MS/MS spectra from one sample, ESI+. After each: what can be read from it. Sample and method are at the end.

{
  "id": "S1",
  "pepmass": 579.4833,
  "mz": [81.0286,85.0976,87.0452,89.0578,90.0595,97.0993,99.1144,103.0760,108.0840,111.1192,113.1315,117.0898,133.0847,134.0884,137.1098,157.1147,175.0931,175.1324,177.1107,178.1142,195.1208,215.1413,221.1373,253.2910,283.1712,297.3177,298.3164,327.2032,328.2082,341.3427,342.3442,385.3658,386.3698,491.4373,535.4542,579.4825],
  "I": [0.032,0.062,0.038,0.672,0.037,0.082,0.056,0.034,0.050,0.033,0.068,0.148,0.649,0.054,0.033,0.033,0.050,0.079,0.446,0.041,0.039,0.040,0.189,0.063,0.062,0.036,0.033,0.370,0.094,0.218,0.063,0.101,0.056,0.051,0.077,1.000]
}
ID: Composition C32H67O8+; not identified further. A better scan would help confirm this. Observed at 8.3 min.

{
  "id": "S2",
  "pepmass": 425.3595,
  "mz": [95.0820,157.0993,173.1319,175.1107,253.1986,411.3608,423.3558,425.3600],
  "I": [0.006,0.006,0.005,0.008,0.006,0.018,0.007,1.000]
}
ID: Composition C24H50NaO4+; not identified further. This ion alone may not settle the call. Observed at 8.4 min.

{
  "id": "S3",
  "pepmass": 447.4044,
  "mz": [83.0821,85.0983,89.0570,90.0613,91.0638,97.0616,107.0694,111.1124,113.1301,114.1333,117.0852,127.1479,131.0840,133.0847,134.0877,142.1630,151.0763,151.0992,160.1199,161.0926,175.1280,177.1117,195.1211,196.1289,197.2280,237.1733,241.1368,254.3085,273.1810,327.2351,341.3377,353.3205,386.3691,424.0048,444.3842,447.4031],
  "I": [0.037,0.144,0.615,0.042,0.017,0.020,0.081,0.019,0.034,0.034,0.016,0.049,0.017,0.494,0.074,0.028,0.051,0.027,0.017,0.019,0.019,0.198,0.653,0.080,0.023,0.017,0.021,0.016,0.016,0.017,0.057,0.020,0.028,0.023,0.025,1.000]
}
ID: Tentative composition C26H55O5+. A better scan would help confirm this. Observed at 8.4 min.

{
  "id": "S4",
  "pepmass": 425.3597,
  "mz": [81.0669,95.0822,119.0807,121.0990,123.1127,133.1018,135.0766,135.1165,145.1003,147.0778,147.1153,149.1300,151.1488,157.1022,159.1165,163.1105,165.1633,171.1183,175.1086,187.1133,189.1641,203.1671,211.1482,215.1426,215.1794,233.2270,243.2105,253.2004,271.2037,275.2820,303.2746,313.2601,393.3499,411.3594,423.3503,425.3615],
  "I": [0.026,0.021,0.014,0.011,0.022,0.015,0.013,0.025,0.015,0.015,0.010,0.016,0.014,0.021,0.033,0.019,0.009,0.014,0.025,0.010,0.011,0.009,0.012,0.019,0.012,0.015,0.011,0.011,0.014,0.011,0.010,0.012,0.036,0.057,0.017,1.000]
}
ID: Composition C24H50NaO4+; not identified further. This ion alone may not settle the call. Observed at 8.4 min.

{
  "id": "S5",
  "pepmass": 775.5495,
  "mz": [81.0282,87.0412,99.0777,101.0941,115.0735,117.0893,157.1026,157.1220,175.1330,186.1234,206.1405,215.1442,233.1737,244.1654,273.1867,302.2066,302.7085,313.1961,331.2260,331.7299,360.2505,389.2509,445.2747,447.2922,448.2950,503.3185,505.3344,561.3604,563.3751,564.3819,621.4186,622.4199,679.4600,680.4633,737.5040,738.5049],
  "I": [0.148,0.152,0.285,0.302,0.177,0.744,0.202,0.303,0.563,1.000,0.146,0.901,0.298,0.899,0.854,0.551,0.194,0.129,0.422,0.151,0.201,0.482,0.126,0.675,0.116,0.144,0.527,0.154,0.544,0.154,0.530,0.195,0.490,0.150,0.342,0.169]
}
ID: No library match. No formula scored well. By mass alone: 157.1220 C9H17O2+. Observed at 8.3 min.

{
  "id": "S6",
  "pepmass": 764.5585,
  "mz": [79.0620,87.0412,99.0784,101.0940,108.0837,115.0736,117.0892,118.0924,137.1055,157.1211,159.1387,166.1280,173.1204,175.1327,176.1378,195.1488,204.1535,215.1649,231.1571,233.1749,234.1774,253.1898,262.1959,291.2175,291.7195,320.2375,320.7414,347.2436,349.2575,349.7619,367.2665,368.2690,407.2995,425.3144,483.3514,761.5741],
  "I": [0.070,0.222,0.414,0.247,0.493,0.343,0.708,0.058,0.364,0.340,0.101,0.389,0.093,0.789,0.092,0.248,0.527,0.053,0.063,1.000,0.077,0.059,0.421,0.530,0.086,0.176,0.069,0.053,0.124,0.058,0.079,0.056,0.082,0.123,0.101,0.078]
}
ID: Tentative composition C44H79NO7P+. A better scan would help confirm this. Some main peaks are unassigned, so the spectrum may be mixed. Observed at 8.4 min.

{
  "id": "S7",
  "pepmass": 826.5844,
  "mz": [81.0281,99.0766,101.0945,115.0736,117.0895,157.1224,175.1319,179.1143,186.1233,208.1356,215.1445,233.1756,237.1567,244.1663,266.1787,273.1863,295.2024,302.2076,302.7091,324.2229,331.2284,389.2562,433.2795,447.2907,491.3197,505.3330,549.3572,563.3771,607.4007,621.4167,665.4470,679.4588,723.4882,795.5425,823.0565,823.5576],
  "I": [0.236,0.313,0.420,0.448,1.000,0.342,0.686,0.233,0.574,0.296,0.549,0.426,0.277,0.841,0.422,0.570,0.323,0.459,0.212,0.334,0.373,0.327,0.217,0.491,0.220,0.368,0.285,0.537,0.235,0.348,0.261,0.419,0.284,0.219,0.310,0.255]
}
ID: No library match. No formula scored well. Losses from the precursor: CH5N to 795.5425. By mass alone: 157.1224 C9H17O2+. Observed at 8.4 min.

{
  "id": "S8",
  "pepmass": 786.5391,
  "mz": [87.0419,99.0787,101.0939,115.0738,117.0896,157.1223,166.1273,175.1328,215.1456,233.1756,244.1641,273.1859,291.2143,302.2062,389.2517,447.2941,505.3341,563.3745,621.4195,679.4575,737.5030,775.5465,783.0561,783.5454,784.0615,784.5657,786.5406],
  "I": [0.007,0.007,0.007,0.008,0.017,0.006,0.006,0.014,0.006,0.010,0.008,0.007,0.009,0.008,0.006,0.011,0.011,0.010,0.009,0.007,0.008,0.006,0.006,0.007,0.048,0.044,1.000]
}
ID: Tentative composition C46H77NO7P+. A better scan would help confirm this. Observed at 8.3 min.
